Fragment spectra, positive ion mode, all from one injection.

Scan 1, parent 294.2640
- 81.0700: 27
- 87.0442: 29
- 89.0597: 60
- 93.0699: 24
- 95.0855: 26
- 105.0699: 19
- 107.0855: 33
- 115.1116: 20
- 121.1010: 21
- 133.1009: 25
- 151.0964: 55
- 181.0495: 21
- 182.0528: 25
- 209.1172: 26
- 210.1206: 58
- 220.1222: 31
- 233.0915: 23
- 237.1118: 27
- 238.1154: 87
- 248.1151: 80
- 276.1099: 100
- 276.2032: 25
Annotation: Ion formula C15H36NO4+; adduct and structure open. A better scan would help confirm this. Observed at 603 s.

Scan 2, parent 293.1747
- 111.0440: 10 "C6H7O2+"
- 125.0596: 3
- 153.0545: 15 "C8H9O3+"
- 163.0388: 5 "C9H7O3+"
- 181.0493: 39 "C9H9O4+"
- 191.1064: 9 "C12H15O2+"
- 195.1013: 7 "C11H15O3+"
- 209.1171: 50 "C12H17O3+"
- 219.1015: 9 "C13H15O3+"
- 237.1120: 100 "C13H17O4+"
- 293.1748: 4 "C17H25O4+ precursor"
Annotation: C17H25O4+; most likely C17H24O4 as [M+H]+. No structure assigned. Confidence 0.84. Observed at 605 s.

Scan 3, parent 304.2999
- 91.0542: 42 "C7H7+"
- 212.2371: 25 "C14H30N+"
- 304.2997: 100 "C21H38N+ precursor"
Annotation: [M]+ of C21H38N: Benzododecinium, CCCCCCCCCCCC[N+](C)(C)Cc1ccccc1, or an isomer much like it. Likely class: Benzene and substituted derivatives. Confidence 0.97. Observed at 606 s.
Possible structures for C21H38N [M]+ (probability): Benzododecinium, CCCCCCCCCCCC[N+](C)(C)Cc1ccccc1 (0.97) | other (0.03)

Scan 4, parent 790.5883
- 87.0441: 4
- 97.0647: 3
- 99.0803: 7 "C6H11O+"
- 101.0961: 4 "C6H13O+"
- 115.0753: 19 "C6H11O2+"
- 117.0909: 100 "C6H13O2+"
- 175.1328: 41 "C9H19O3+"
- 233.1746: 14 "C12H25O4+"
- 291.2170: 3
Annotation: [M+NH4]+ of C39H80O14, probably CC(O)COC(C)COC(C)COC(C)COC(C)COC(C)COC(C)COC(C)COC(C)COC(C)COC(C)COC(C)COC(C)CO. Likely class: Organooxygen compounds. Confidence 0.76. Observed at 606 s.
Possible structures for C39H80O14 [M+NH4]+ (probability): CC(O)COC(C)COC(C)COC(C)COC(C)COC(C)COC(C)COC(C)COC(C)COC(C)COC(C)COC(C)COC(C)CO (0.76) | other (0.24)

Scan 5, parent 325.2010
- 111.0440: 5 "C6H7O2+"
- 115.0389: 3
- 153.0546: 8 "C8H9O3+"
- 181.0494: 5 "C9H9O4+"
- 191.1065: 5 "C12H15O2+"
- 209.1171: 100 "C12H17O3+"
- 237.1121: 95 "C13H17O4+"
- 269.1382: 22 "C14H21O5+"
- 293.1746: 9 "C17H25O4+"
- 325.2028: 5 "C18H29O5+ precursor"
Annotation: C18H29O5+; most likely C18H28O5 as [M+H]+. No structure assigned. Confidence 0.84. Observed at 607 s.

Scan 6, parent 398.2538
- 81.0701: 6 "C6H9+"
- 85.0285: 17 "C4H5O2+"
- 85.0649: 4
- 85.1013: 72 "C6H13+"
- 93.0699: 4
- 95.0855: 10 "C7H11+"
- 105.0698: 5 "C8H9+"
- 107.0855: 6 "C8H11+"
- 109.1012: 9 "C8H13+"
- 119.0855: 5 "C9H11+"
- 121.1011: 7 "C9H13+"
- 123.1167: 4
- 127.1481: 9 "C9H19+"
- 133.0647: 12 "C9H9O+"
- 133.1011: 4
- 135.1169: 3
- 147.1166: 4
- 161.1323: 4 "C12H17+"
- 179.0702: 44 "C10H11O3+"
- 189.1273: 8 "C13H17O+"
- 305.2111: 100 "C19H29O3+"
- 380.3157: 4
Annotation: Ion formula probably C21H36NO6+. Confidence 0.65. Observed at 608 s.

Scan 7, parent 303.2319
- 81.0700: 26 "C6H9+"
- 93.0698: 15 "C7H9+"
- 95.0855: 26 "C7H11+"
- 105.0698: 14 "C8H9+"
- 107.0854: 21 "C8H11+"
- 109.1011: 22 "C8H13+"
- 119.0854: 23 "C9H11+"
- 121.1011: 18 "C9H13+"
- 123.1167: 12 "C9H15+"
- 133.1010: 17 "C10H13+"
- 135.0803: 14 "C9H11O+"
- 137.0960: 12 "C9H13O+"
- 145.1011: 13 "C11H13+"
- 147.1167: 31 "C11H15+"
- 151.1116: 10 "C10H15O+"
- 157.1011: 11 "C12H13+"
- 159.1168: 14 "C12H15+"
- 173.1324: 11 "C13H17+"
- 285.1484: 100
- 285.1843: 18
- 285.2209: 29 "C20H29O+"
- 303.2314: 66 "C20H31O2+ precursor"
Annotation: Ion formula C20H31O2+; adduct and structure open. Confidence 1.00. Observed at 611 s.

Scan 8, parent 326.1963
- 85.0285: 7 "C4H5O2+"
- 87.0441: 7 "C4H7O2+"
- 93.0699: 6 "C7H9+"
- 95.0856: 10 "C7H11+"
- 107.0856: 7 "C8H11+"
- 109.1012: 7 "C8H13+"
- 115.0389: 100 "C5H7O3+"
- 121.1012: 7 "C9H13+"
- 133.1010: 9 "C10H13+"
- 147.1169: 6 "C11H15+"
- 175.1117: 15 "C12H15O+"
- 177.1274: 9 "C12H17O+"
- 193.1221: 12 "C12H17O2+"
- 195.1016: 15 "C11H15O3+"
- 203.1066: 10
- 209.1534: 22 "C13H21O2+"
- 221.1172: 46 "C13H17O3+"
- 253.1072: 11 "C13H17O5+"
- 253.1436: 18 "C14H21O4+"
- 259.1692: 7
- 291.2319: 10
- 309.2058: 38
Annotation: Ion formula probably C17H28NO5+. Confidence 0.88. Observed at 617 s.

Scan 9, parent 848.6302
- 87.0441: 4 "C4H7O2+"
- 97.0649: 3
- 99.0805: 8 "C6H11O+"
- 101.0960: 5 "C6H13O+"
- 115.0753: 19 "C6H11O2+"
- 117.0910: 100 "C6H13O2+"
- 157.1224: 3
- 175.1328: 41 "C9H19O3+"
- 233.1747: 13 "C12H25O4+"
Annotation: [M+NH4]+ of C42H86O15, probably CC(O)COC(C)COC(C)COC(C)COC(C)COC(C)COC(C)COC(C)COC(C)COC(C)COC(C)COC(C)COC(C)COC(C)CO. Likely class: Organooxygen compounds. Confidence 0.78. Observed at 618 s.
Possible structures for C42H86O15 [M+NH4]+ (probability): CC(O)COC(C)COC(C)COC(C)COC(C)COC(C)COC(C)COC(C)COC(C)COC(C)COC(C)COC(C)COC(C)COC(C)CO (0.78) | other (0.22)

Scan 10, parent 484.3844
- 85.1012: 16 "C6H13+"
- 87.0441: 3
- 89.0597: 100 "C4H9O2+"
- 133.0858: 69 "C6H13O3+"
- 177.1120: 19 "C8H17O4+"
- 221.1381: 3
- 239.1487: 4 "C10H23O6+"
- 283.1750: 4 "C12H27O7+"
- 327.2012: 24 "C14H31O8+"
- 467.3575: 9 "C24H51O8+"
Annotation: Tentatively CCCCCCCCCCOCCOCCOCCOCCOCCOCCOCCO or a related isomer (C24H50O8, [M+NH4]+). Likely class: Organooxygen compounds. Confidence 0.65. Observed at 619 s.
Possible structures for C24H50O8 [M+NH4]+ (probability): CCCCCCCCCCOCCOCCOCCOCCOCCOCCOCCO (0.65) | other (0.35)

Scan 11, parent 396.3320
- 85.1013: 15 "C6H13+"
- 89.0597: 100 "C4H9O2+"
- 133.0858: 73 "C6H13O3+"
- 151.0965: 7 "C6H15O4+"
- 177.1120: 13 "C8H17O4+"
- 195.1225: 6 "C8H19O5+"
- 239.1488: 67 "C10H23O6+"
- 379.3053: 12 "C20H43O6+"
Annotation: Tentatively 2-[2-[2-[2-(2-decoxyethoxy)ethoxy]ethoxy]ethoxy]ethanol, CCCCCCCCCCOCCOCCOCCOCCOCCO or a related isomer (C20H42O6, [M+NH4]+). Likely class: Organooxygen compounds. Confidence 0.57. Observed at 620 s.
Possible structures for C20H42O6 [M+NH4]+ (probability): 2-[2-[2-[2-(2-decoxyethoxy)ethoxy]ethoxy]ethoxy]ethanol, CCCCCCCCCCOCCOCCOCCOCCOCCO (0.57) | CCCCC(C)CCCCOCCOCCOCCOCCOCCO (0.06) | CCCCCC(CCC)COCCOCCOCCOCCOCCO (0.04) | other (0.33)

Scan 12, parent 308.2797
- 85.1013: 16 "C6H13+"
- 89.0597: 80
- 107.0702: 6 "C4H11O3+"
- 133.0858: 16
- 151.0964: 100 "C6H15O4+"
- 291.2529: 5 "C16H35O4+"
Annotation: Tentatively 2-[2-(2-decoxyethoxy)ethoxy]ethanol, CCCCCCCCCCOCCOCCOCCO or a related isomer (C16H34O4, [M+NH4]+). Likely class: Organooxygen compounds. Confidence 0.56. Observed at 621 s.
Possible structures for C16H34O4 [M+NH4]+ (probability): 2-[2-(2-decoxyethoxy)ethoxy]ethanol, CCCCCCCCCCOCCOCCOCCO (0.56) | 2-[2-[2-(8-methylnonoxy)ethoxy]ethoxy]ethanol, CC(C)CCCCCCCOCCOCCOCCO (0.11) | other (0.33)

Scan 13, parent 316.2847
- 88.0758: 47 "C4H10NO+"
- 106.0863: 100 "C4H12NO2+"
- 255.2318: 20 "C16H31O2+"
- 298.2742: 4 "C18H36NO2+"
- 316.2845: 17 "C18H38NO3+ precursor"
Annotation: C18H38NO3+; most likely C18H37NO3 as [M+H]+. No structure assigned. Likely class: Fatty Acyls. Confidence 1.00. Observed at 623 s.
Possible structures for C18H37NO3 [M+H]+ (probability): N,N-bis(2-hydroxyethyl)tetradecanamide, CCCCCCCCCCCCCC(=O)N(CCO)CCO (0.30) | other (0.70)

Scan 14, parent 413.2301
- 81.0700: 48 "C6H9+"
- 83.0856: 40 "C6H11+"
- 93.0700: 37 "C7H9+"
- 95.0855: 55 "C7H11+"
- 105.0699: 30 "C8H9+"
- 107.0856: 56 "C8H11+"
- 109.1013: 54 "C8H13+"
- 119.0854: 44 "C9H11+"
- 121.1011: 45 "C9H13+"
- 131.0855: 28 "C10H11+"
- 133.1012: 39 "C10H13+"
- 135.1168: 29 "C10H15+"
- 138.9792: 28 "C2H4O5P+"
- 145.1012: 47 "C11H13+"
- 147.1170: 34 "C11H15+"
- 156.9898: 100 "C2H6O6P+"
- 157.1011: 27 "C12H13+"
- 159.1167: 35 "C12H15+"
- 213.0525: 54 "C6H14O6P+"
- 313.1414: 42 "C12H26O7P+"
- 395.3004: 30
- 413.2274: 37 "C18H38O8P+ precursor"
Annotation: C18H38O8P+; most likely C18H37O8P as [M+H]+. No structure assigned. A better scan would help confirm this. Confidence 0.89. Observed at 625 s.
Possible structures for C18H37O8P [M+H]+ (probability): CCCCOCCOP(=O)(OCCOCCCC)OCC(=O)OCCCC (in silico) (0.14) | other (0.86)

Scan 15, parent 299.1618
- 81.0700: 9 "C6H9+"
- 83.0857: 34 "C6H11+"
- 95.0855: 12 "C7H11+"
- 98.9841: 18 "H4O4P+"
- 101.0961: 51 "C6H13O+"
- 105.0699: 8 "C8H9+"
- 107.0854: 8 "C8H11+"
- 109.1013: 9 "C8H13+"
- 119.0856: 11 "C9H11+"
- 121.1012: 9 "C9H13+"
- 133.1011: 11 "C10H13+"
- 143.0104: 17 "C2H8O5P+"
- 145.1013: 12 "C11H13+"
- 159.1168: 8 "C12H15+"
- 171.1168: 9
- 183.1167: 8
- 197.1324: 11
- 199.0729: 100 "C6H16O5P+"
- 211.1482: 8
- 253.1953: 17
- 281.1898: 11
- 299.1620: 41 "C12H28O6P+ precursor"
Annotation: Likely Bis(2-butoxyethyl) hydrogen phosphate, CCCCOCCOP(=O)(O)OCCOCCCC or a close isomer (C12H27O6P, [M+H]+). Likely class: Organic phosphoric acids and derivatives. Confidence 0.82. Observed at 627 s.
Possible structures for C12H27O6P [M+H]+ (probability): Bis(2-butoxyethyl) hydrogen phosphate, CCCCOCCOP(=O)(O)OCCOCCCC (0.31) | other (0.69)

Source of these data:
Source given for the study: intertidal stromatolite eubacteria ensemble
Instrument: Q Exactive
Study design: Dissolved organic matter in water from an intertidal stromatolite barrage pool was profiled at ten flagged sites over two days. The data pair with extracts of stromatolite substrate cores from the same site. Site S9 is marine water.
Site: S2
Setting: stromatolite barrage pool
Material: pool water (dissolved organic matter)
Extract: methanol (100%)
Method: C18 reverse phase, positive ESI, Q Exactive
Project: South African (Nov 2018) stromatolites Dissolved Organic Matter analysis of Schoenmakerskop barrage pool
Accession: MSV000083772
